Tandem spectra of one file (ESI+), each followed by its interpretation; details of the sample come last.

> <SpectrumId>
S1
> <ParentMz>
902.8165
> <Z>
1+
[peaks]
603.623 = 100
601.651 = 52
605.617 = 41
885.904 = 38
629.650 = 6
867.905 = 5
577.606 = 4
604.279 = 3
Tentative composition C57H108NO6+. Retention time: 28.3 min.

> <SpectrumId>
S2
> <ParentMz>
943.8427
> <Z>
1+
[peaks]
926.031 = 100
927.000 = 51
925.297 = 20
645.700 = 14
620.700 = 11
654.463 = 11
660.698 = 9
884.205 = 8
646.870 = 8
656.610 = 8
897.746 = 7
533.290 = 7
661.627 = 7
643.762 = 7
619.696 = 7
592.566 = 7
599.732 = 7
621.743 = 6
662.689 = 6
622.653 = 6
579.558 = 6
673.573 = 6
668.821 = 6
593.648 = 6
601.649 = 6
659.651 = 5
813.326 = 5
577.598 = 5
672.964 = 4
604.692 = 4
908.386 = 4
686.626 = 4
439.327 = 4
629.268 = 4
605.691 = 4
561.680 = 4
Tentative composition C59H111N2O6+. This ion alone may not settle the call. Retention time: 28.2 min.

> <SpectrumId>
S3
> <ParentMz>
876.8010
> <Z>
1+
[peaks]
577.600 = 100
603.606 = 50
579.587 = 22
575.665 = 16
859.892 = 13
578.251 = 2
Composition C55H106NO6+; not identified further. A better scan would help confirm this. Retention time: 28.3 min.

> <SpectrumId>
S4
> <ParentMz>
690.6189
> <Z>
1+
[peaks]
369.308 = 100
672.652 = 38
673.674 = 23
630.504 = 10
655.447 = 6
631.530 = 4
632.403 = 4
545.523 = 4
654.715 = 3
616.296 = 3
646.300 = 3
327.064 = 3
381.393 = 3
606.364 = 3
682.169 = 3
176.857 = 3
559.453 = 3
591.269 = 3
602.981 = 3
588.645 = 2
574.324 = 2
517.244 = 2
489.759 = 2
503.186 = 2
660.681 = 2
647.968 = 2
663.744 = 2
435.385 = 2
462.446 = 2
Tentative composition C47H80NO2+. A better scan would help confirm this. Some main peaks are unassigned, so the spectrum may be mixed. Retention time: 28.4 min.

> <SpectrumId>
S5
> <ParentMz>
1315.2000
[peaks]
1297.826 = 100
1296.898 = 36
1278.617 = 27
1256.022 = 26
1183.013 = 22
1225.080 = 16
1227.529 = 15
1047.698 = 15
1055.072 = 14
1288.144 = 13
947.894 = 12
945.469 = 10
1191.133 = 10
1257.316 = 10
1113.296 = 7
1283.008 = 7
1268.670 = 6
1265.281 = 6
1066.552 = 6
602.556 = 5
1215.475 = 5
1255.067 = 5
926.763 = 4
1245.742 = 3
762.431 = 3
Tentative composition C90H156NO4+. This ion alone may not settle the call. Some main peaks are unassigned, so the spectrum may be mixed. Retention time: 28.6 min.

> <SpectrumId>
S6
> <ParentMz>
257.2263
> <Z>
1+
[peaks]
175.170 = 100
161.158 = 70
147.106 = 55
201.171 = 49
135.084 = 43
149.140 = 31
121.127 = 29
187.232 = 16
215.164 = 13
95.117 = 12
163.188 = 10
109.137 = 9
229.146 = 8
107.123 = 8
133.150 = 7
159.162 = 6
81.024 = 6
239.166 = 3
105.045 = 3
Composition C19H29+; not identified further. A better scan would help confirm this. Some main peaks are unassigned, so the spectrum may be mixed. Retention time: 28.6 min.

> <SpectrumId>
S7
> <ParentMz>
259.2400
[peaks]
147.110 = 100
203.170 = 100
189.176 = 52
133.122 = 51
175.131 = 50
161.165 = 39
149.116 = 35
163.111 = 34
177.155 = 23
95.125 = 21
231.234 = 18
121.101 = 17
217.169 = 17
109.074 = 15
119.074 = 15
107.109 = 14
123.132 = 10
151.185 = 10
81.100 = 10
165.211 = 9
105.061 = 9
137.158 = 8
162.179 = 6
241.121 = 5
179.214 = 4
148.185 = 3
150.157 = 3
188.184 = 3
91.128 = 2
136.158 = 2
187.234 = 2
No annotation. Retention time: 28.6 min.

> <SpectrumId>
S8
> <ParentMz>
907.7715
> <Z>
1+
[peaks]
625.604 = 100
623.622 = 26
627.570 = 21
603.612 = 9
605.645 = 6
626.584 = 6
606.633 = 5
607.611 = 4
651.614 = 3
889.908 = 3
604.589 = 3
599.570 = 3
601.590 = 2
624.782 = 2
Composition C57H104NaO6+; not identified further. A better scan would help confirm this. Retention time: 28.2 min.

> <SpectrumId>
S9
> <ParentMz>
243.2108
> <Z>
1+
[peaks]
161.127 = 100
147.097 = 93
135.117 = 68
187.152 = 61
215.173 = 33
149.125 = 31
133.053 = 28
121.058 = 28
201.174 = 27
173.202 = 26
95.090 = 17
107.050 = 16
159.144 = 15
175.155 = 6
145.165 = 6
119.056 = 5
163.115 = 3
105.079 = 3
Composition C18H27+; not identified further. A better scan would help confirm this. Some main peaks are unassigned, so the spectrum may be mixed. Retention time: 28.6 min.

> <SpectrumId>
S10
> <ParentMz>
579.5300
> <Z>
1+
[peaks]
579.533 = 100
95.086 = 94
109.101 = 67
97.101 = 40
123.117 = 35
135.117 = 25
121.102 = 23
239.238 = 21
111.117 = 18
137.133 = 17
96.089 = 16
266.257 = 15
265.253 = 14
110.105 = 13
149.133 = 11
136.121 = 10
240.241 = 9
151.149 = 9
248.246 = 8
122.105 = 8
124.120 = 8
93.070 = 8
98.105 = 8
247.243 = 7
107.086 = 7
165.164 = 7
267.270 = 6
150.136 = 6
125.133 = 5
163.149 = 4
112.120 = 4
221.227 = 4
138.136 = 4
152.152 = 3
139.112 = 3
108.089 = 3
Fragments with one fitting formula: 137.133 C10H17+, 135.117 C10H15+, 123.117 C9H15+, 121.102 C9H13+, 111.117 C8H15+, 109.101 C8H13+, 97.101 C7H13+, 95.086 C7H11+. Retention time: 28.3 min.

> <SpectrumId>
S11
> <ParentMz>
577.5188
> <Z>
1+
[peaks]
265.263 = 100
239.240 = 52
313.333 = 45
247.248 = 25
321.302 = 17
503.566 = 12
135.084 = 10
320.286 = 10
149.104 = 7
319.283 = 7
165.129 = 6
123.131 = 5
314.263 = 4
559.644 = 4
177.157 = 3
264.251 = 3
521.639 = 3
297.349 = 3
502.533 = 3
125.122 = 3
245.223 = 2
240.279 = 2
Composition C37H69O4+; not identified further. A better scan would help confirm this. Retention time: 28.3 min.

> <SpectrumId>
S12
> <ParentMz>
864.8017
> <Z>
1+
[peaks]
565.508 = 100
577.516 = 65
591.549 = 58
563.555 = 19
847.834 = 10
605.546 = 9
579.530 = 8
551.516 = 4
Composition C54H106NO6+; not identified further. Retention time: 28.5 min.

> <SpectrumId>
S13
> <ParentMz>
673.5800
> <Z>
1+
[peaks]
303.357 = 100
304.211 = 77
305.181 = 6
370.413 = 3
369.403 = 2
Tentative composition C45H76NaO2+. The selected precursor is its M+2 isotope peak. Retention time: 28.5 min.

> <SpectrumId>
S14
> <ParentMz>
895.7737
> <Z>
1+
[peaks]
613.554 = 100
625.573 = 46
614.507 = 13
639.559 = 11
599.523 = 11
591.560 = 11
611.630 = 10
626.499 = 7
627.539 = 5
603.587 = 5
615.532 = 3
Likely formula C56H104O6 ([M+Na]+, ion C56H104NaO6+). Likely class: Glycerolipids. A better scan would help confirm this. Retention time: 28.5 min.

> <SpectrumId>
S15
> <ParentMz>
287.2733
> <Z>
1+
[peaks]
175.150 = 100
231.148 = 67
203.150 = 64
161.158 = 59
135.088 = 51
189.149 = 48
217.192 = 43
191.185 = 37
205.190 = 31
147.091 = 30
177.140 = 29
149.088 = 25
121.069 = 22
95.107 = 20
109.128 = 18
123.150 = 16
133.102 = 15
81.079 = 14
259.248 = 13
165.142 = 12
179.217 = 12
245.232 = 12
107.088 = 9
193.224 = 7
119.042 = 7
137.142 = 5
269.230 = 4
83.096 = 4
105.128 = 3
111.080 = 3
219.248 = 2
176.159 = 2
Composition C21H35+; not identified further. A better scan would help confirm this. Some main peaks are unassigned, so the spectrum may be mixed. Retention time: 28.6 min.

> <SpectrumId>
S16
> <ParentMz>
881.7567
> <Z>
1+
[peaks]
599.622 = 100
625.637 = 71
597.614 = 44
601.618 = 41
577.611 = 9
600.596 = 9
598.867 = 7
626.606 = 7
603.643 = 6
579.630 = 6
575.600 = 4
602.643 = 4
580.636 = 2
Composition C55H102NaO6+; not identified further. A better scan would help confirm this. Retention time: 28.3 min.

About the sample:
Species: Homo sapiens
Instrument: LTQ Velos ETD
Study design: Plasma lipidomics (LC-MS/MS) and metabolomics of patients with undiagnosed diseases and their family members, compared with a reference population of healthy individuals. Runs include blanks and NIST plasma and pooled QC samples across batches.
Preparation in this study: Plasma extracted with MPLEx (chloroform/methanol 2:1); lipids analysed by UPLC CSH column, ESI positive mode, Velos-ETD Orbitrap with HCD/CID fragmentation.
Method: LC-MS/MS lipidomics, positive mode
Material: blood plasma
Title: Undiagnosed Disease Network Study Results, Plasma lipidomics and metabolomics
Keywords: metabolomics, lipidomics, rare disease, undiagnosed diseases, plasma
